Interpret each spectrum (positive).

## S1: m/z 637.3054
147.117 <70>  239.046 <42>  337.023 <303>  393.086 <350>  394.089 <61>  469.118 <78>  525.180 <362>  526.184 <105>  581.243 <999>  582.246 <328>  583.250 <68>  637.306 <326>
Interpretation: Tentative composition C33H51O8P2+. Elutes at 487 s.
Annotated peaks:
- 147.117: C11H15+
- 239.046: C11H12O4P+
- 337.023: C11H15O8P2+
- 393.086: C15H23O8P2+
- 469.118: C21H27O8P2+
- 525.180: C25H35O8P2+
- 581.243: C29H43O8P2+
- 637.306: C33H51O8P2+ (precursor)
Possible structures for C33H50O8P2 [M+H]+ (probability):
- CC(C)(C)c1ccc(OP2(=O)OCC3(CO2)COP(=O)(Oc2ccc(C(C)(C)C)cc2C(C)(C)C)OC3)c(C(C)(C)C)c1: 47%
- not listed: 53%

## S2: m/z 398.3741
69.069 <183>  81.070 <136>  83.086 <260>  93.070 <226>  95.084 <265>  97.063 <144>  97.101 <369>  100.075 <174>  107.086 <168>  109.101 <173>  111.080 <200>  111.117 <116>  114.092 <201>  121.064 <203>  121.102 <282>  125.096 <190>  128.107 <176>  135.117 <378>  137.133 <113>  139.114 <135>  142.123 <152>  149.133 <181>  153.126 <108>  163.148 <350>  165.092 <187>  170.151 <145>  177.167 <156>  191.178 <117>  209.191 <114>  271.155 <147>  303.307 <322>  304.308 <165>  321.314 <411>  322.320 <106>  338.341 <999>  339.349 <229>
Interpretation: Ranked ion formulas (unconfirmed): C23H48N3O2+ (60% of fragment height). Small ions: 163.148 C12H19+, 135.117 C10H15+, 128.107 C7H14NO+, 125.096 C8H13O+, 111.117 C8H15+, 111.080 C7H11O+, 109.101 C8H13+, 97.101 C7H13+, 93.070 C7H9+, 83.086 C6H11+, 81.070 C6H9+. Elutes at 550 s.

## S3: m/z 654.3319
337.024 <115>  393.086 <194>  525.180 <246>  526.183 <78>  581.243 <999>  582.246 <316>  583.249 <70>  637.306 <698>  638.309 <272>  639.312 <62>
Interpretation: Tentative composition C33H54NO8P2+. This spectrum alone may not be enough to confirm it. Elutes at 487 s.
Annotated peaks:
- 337.024: C11H15O8P2+
- 393.086: C15H23O8P2+
- 525.180: C25H35O8P2+
- 581.243: C29H43O8P2+
- 637.306: C33H51O8P2+
Possible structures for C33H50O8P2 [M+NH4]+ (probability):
- CC(C)(C)c1ccc(OP2(=O)OCC3(CO2)COP(=O)(Oc2ccc(C(C)(C)C)cc2C(C)(C)C)OC3)c(C(C)(C)C)c1: 30%
- not listed: 70%

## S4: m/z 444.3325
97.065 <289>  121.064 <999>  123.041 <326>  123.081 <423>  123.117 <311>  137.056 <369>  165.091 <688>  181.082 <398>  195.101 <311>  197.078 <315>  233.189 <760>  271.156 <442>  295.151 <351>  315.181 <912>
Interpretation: The ion is C24H46NO6+. This scan alone may not settle the call. Elutes at 581 s.

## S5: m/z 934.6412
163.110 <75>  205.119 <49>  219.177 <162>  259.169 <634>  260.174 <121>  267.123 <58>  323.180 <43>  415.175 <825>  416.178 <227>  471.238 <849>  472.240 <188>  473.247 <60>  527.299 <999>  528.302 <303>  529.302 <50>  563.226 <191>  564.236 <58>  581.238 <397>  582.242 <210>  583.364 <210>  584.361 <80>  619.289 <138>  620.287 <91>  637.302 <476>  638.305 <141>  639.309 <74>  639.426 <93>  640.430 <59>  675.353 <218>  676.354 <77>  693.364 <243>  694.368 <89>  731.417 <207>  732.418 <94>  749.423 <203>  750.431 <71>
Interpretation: Tentative composition C56H88NO10+. This scan alone may not settle the call. Elutes at 566 s.
Annotated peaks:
- 259.169: C17H23O2+
- 267.123: C14H19O5+
- 323.180: C25H23+
- 415.175: C23H27O7+
- 471.238: C27H35O7+
- 473.247: C34H33O2+
- 527.299: C31H43O7+
- 581.238: C32H37O10+
- 583.364: C38H49NO4+•
- 639.426: C39H59O7+
- 693.364: C40H53O10+
- 749.423: C44H61O10+

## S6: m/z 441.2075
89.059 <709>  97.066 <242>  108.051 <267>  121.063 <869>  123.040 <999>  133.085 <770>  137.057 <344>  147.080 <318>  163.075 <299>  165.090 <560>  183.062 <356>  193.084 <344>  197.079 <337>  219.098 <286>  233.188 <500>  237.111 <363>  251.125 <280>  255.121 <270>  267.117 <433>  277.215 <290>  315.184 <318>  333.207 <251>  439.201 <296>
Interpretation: Small ions: 133.085 C6H13O3+, 89.059 C4H9O2+. Elutes at 590 s.

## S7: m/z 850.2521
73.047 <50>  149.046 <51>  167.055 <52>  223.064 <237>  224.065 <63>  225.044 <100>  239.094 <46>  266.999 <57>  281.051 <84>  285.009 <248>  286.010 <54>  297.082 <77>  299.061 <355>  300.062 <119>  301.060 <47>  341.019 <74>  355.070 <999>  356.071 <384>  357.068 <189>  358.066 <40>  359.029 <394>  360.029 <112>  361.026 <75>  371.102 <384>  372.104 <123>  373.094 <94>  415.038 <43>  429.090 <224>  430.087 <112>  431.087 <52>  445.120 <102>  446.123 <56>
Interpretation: Likely siloxane background ion. Elutes at 610 s.

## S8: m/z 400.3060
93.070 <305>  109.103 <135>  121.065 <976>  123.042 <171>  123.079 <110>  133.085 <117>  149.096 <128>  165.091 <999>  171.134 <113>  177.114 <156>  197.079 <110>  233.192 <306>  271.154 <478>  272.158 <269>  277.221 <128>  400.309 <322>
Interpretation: [M+NH4]+ of C22H38O5; best candidate, uncertain: Triton X-45(n=4), CC(C)(C)CC(C)(C)c1ccc(OCCOCCOCCOCCO)cc1. Elutes at 617 s.
Annotated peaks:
- 93.070: C7H9+
- 121.065: C8H9O+
- 149.096: C10H13O+
- 165.091: C10H13O2+
- 271.154: C14H23O5+
- 400.309: C22H42NO5+ (precursor)
Possible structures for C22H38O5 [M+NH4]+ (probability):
- Triton X-45(n=4), CC(C)(C)CC(C)(C)c1ccc(OCCOCCOCCOCCO)cc1: 63%
- not listed: 37%

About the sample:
Organism or sample type: Homo sapiens
Mass spectrometer: maXis
Material: urine
Treatment: flash freeze
Study: Urine Storage Study 5.16.22
MassIVE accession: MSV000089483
